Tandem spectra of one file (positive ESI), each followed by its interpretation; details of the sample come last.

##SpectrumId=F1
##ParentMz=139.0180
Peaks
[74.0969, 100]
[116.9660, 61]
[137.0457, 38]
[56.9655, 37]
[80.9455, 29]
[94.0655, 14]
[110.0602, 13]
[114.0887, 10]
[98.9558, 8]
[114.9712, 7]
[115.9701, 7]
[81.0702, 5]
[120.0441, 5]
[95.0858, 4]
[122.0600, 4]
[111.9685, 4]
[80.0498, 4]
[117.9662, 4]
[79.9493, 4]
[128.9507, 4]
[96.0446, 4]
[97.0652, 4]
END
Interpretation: Likely inorganic or metal-containing ion. A better scan would help confirm this. Observed at 2.1 min.

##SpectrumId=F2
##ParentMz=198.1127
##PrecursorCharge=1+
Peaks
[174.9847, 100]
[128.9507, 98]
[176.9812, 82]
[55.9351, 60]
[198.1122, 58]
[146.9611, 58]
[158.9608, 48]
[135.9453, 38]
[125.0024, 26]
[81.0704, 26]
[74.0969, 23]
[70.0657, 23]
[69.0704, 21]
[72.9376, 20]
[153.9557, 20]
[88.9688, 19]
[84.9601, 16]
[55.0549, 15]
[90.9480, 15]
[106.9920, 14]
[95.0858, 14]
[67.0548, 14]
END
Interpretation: Best ion formula, uncertain: C10H16NO3+. A better scan would help confirm this. Some main peaks are unassigned, so the spectrum may be mixed. Observed at 2.2 min.

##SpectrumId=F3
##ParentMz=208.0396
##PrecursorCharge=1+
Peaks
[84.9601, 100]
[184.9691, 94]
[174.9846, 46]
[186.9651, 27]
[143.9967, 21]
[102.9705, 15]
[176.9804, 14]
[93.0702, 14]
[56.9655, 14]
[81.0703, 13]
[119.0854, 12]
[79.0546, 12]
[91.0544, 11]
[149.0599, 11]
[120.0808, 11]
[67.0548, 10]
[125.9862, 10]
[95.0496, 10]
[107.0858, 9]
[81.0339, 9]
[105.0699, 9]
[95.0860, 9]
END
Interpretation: Likely inorganic or metal-containing ion. A better scan would help confirm this. Observed at 2.2 min.

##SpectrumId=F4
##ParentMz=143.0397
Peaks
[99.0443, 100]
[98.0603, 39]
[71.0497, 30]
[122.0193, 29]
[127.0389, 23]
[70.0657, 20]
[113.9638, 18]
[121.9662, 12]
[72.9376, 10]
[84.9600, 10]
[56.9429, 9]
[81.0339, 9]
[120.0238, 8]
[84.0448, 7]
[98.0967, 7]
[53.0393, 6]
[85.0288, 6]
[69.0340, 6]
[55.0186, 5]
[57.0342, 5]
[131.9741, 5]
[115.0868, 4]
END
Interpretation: Low-mass fragments fit 98.0603 C5H8NO+, 84.0448 C4H6NO+, 81.0339 C5H5O+, 71.0497 C4H7O+, 70.0657 C4H8N+, 69.0340 C4H5O+. No confident formula. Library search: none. Observed at 2.1 min.

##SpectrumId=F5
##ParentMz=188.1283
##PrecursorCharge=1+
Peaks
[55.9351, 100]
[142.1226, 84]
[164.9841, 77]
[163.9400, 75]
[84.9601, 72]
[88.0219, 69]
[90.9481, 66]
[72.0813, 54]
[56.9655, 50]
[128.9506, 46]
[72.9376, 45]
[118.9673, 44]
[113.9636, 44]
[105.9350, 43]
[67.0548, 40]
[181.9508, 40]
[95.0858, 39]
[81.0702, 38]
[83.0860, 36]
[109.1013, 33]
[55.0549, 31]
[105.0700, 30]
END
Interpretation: Best ion formula, uncertain: C9H18NO3+. Some main peaks are unassigned, so the spectrum may be mixed. Observed at 2.1 min.

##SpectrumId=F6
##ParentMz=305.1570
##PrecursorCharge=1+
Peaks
[305.1563, 100] (precursor)
[113.0599, 44] (C6H9O2+)
[81.0704, 8] (C6H9+)
[93.0702, 7] (C7H9+)
[67.0549, 6] (C5H7+)
[95.0859, 6] (C7H11+)
[69.0341, 6] (C4H5O+)
[84.0447, 6]
[107.0855, 4] (C8H11+)
[117.0699, 4] (C9H9+)
[79.0546, 4] (C6H7+)
[91.0548, 4] (C7H7+)
[121.1009, 4] (C9H13+)
[105.0698, 4] (C8H9+)
[69.0706, 4] (C5H9+)
[84.9601, 3]
[70.0656, 2]
[114.0631, 2]
[95.0497, 2] (C6H7O+)
[130.0497, 2]
[83.0859, 2] (C6H11+)
[86.0966, 2]
END
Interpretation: [M+Na]+ of C12H26O7, probably Hexaethylene glycol, OCCOCCOCCOCCOCCOCCO. Another ion of the same compound would help confirm this. Observed at 2.1 min.

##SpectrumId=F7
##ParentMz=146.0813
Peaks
[99.0444, 100] (C5H7O2+ loss of CH5NO)
[71.0497, 31] (C4H7O+ loss of C2H5NO2)
[122.0193, 26]
[127.0390, 22]
[81.0340, 12] (C5H5O+ loss of CH7NO2)
[121.9663, 7]
[100.0476, 7]
[98.0604, 7] (C5H8NO+ loss of CH4O2)
[118.0651, 7]
[53.0393, 5] (C4H5+ loss of C2H7NO3)
[85.0289, 5] (C4H5O2+ loss of C2H7NO)
[123.9645, 5]
[70.0657, 5] (C4H8N+ loss of C2H4O3)
[146.0811, 5] (precursor)
[55.0185, 5] (C3H3O+ loss of C3H9NO2)
[57.0342, 4] (C3H5O+ loss of C3H7NO2)
[100.0760, 4]
[124.0152, 4]
[84.0449, 4]
[84.9600, 3]
[128.0704, 3]
END
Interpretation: Best ion formula, uncertain: C6H12NO3+. Observed at 2.1 min.

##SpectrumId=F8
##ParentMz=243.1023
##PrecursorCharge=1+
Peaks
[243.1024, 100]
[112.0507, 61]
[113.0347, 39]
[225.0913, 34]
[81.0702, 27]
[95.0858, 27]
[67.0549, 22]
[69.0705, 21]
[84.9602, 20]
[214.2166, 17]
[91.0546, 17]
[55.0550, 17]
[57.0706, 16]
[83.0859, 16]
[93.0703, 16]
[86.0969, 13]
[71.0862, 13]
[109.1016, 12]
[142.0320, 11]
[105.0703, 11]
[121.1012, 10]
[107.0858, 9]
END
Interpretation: Mass differences fit H2O to 225.0913. Low-mass fragments fit 121.1012 C9H13+, 112.0507 C4H6N3O+, 107.0858 C8H11+, 105.0703 C8H9+, 95.0858 C7H11+, 93.0703 C7H9+, 91.0546 C7H7+, 86.0969 C5H12N+, 81.0702 C6H9+, 71.0862 C5H11+, 69.0705 C5H9+, 67.0549 C5H7+. No confident formula. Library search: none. Observed at 2.1 min.

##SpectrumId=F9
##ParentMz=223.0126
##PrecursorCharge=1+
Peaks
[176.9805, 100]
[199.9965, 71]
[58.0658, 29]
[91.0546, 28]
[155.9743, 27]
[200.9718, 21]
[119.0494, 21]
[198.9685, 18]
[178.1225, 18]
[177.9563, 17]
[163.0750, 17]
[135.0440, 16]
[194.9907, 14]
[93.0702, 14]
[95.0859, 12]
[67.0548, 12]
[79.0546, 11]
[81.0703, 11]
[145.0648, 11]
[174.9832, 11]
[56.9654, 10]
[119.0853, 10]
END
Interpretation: Mass differences fit C2H7N to 177.9563. Low-mass fragments fit 58.0658 C3H8N+. No confident formula. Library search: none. Observed at 2.1 min.

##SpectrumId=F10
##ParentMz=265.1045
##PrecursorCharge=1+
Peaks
[81.0703, 100] (C6H9+)
[67.0548, 92] (C5H7+)
[95.0858, 90] (C7H11+)
[265.1043, 75] (precursor)
[69.0704, 65] (C5H9+)
[263.2359, 52]
[109.1012, 50] (C8H13+)
[93.0702, 48] (C7H9+)
[55.0550, 45] (C4H7+)
[57.0706, 41] (C4H9+)
[83.0859, 38] (C6H11+)
[79.0547, 37] (C6H7+)
[121.1014, 36] (C9H13+)
[107.0857, 36] (C8H11+)
[135.1168, 34] (C10H15+)
[105.0702, 32] (C8H9+)
[91.0546, 30] (C7H7+)
[245.2254, 29]
[119.0857, 29] (C9H11+)
[220.9056, 28]
[71.0861, 26] (C5H11+)
[56.9655, 25]
END
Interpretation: Likely formula C12H18O5 ([M+Na]+, ion C12H18NaO5+). Observed at 2.1 min.

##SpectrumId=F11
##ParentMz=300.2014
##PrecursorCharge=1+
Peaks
[89.0601, 100] (C4H9O2+)
[283.1741, 63]
[133.0860, 37] (C6H13O3+)
[57.0706, 36] (C4H9+)
[81.0704, 31] (C6H9+)
[69.0703, 26] (C5H9+)
[95.0859, 24] (C7H11+)
[67.0546, 22] (C5H7+)
[83.0858, 20] (C6H11+)
[55.0549, 19] (C4H7+)
[97.1014, 18] (C7H13+)
[71.0860, 16] (C5H11+)
[177.1115, 15]
[109.1013, 14] (C8H13+)
[93.0701, 13] (C7H9+)
[284.1773, 7]
[79.0546, 6] (C6H7+)
[97.0652, 6] (C6H9O+)
[56.9654, 6]
[204.9325, 5]
[72.0813, 5]
[111.1168, 5] (C8H15+)
END
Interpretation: Likely formula C12H26O7 ([M+NH4]+, ion C12H30NO7+). A better scan would help confirm this. Observed at 2.2 min.
Structure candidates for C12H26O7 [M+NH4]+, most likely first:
  0.13 Hexaethylene glycol, OCCOCCOCCOCCOCCOCCO
  0.87 something else

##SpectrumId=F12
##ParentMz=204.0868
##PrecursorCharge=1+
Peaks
[60.0451, 100] (C2H6NO+)
[95.0162, 36]
[67.0548, 18] (C5H7+)
[204.0865, 15] (precursor)
[77.0058, 11]
[109.1013, 10]
[161.0626, 8]
[85.0289, 8] (C4H5O2+)
[185.0986, 6]
[84.0449, 6] (C4H6NO+)
[119.0854, 6]
[126.0550, 6] (C6H8NO2+ loss of C2H6O3)
[81.0703, 5] (C6H9+)
[55.0550, 5] (C4H7+)
[147.0804, 5]
[91.0546, 5] (C7H7+)
[56.9655, 5]
[81.0339, 4] (C5H5O+)
[84.9602, 4]
[105.0700, 4]
[149.0231, 4]
[107.0859, 3]
END
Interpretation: Composition C8H14NO5+; not identified further. A better scan would help confirm this. Observed at 2.2 min.
Structure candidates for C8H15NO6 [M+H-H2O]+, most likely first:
  0.09 N-Acetyl-glucopyranosylamine, CC(=O)NC1OC(CO)C(O)C(O)C1O
  0.03 N-acetylglucosamine, CC(=O)NC1C(O)OC(CO)C(O)C1O
  0.88 something else

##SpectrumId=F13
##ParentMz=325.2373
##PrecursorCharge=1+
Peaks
[293.2105, 100]
[55.0549, 23] (C4H7+)
[67.0548, 22] (C5H7+)
[95.0858, 20] (C7H11+)
[69.0705, 19] (C5H9+)
[81.0703, 19] (C6H9+)
[57.0706, 18] (C4H9+)
[97.1013, 17] (C7H13+)
[294.2141, 16]
[71.0860, 16] (C5H11+)
[91.0546, 14] (C7H7+)
[93.0703, 14] (C7H9+)
[71.0959, 14]
[107.0857, 13] (C8H11+)
[83.0861, 9] (C6H11+)
[109.1012, 8] (C8H13+)
[105.0700, 7] (C8H9+)
[79.0551, 5] (C6H7+)
[135.1167, 5] (C10H15+)
[117.0700, 5] (C9H9+)
[123.1161, 4] (C9H15+)
[307.2271, 4] (C19H31O3+ loss of H2O)
END
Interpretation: Composition C19H33O4+; not identified further. Observed at 2.2 min.

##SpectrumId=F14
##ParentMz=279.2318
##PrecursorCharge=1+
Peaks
[149.0231, 100]
[81.0703, 40] (C6H9+)
[67.0548, 31] (C5H7+)
[95.0858, 31] (C7H11+)
[254.9092, 28]
[57.0706, 23] (C4H9+)
[91.0545, 20] (C7H7+)
[279.2309, 19] (precursor)
[79.0547, 17] (C6H7+)
[109.1012, 17] (C8H13+)
[69.0703, 15] (C5H9+)
[93.0702, 14] (C7H9+)
[272.9200, 14]
[234.9509, 14]
[105.0701, 13] (C8H9+)
[71.0861, 13] (C5H11+)
[213.9222, 13]
[84.9602, 12]
[200.9182, 11]
[167.0339, 11]
[257.9671, 10]
[55.0550, 9] (C4H7+)
END
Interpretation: Composition C18H31O2+; not identified further. Class: Fatty Acyls. Observed at 2.2 min.

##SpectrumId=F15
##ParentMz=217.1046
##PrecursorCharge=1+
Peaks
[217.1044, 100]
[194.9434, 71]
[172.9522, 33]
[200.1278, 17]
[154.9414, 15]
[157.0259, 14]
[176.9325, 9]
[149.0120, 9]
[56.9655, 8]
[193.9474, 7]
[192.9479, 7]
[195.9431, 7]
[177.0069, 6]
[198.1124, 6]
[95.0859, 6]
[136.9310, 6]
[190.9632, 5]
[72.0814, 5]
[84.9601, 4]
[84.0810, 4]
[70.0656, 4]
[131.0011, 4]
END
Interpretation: Likely inorganic or metal-containing ion. A better scan would help confirm this. Observed at 2.1 min.

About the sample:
MS platform: Q Exactive Plus
Preparation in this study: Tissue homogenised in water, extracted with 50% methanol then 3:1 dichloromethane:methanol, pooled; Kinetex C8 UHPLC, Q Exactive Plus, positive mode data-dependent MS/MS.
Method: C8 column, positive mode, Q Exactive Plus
Run type: pooled QC
Data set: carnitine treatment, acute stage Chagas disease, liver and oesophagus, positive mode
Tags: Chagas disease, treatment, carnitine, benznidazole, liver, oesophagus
